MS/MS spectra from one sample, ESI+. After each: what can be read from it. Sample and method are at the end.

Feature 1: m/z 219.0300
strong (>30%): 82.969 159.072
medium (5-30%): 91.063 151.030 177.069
Reads as inorganic or metal-containing ion. This scan alone may not settle the call. Confidence 0.78. tR 106 s.

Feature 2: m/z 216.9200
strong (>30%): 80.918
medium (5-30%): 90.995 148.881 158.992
Reads as inorganic or metal-containing ion. This scan alone may not settle the call. Confidence 0.78. tR 106 s.

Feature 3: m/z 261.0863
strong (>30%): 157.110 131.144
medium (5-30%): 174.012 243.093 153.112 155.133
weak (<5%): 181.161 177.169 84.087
Likely 4-(2-Hydroxyethyl)-1-piperazineethanesulfonic acid, O=S(=O)(O)CCN1CCN(CCO)CC1 (C8H18N2O4S, [M+Na]+). Class: Diazinanes. This scan alone may not settle the call. Confidence 0.88. tR 110 s.
Chance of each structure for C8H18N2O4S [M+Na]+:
  4-(2-Hydroxyethyl)-1-piperazineethanesulfonic acid, O=S(=O)(O)CCN1CCN(CCO)CC1 (0.88)
  something else (0.12)

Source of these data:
Instrument: LTQ Orbitrap Velos (Thermo Scientific)
Run type: pooled QC
Project: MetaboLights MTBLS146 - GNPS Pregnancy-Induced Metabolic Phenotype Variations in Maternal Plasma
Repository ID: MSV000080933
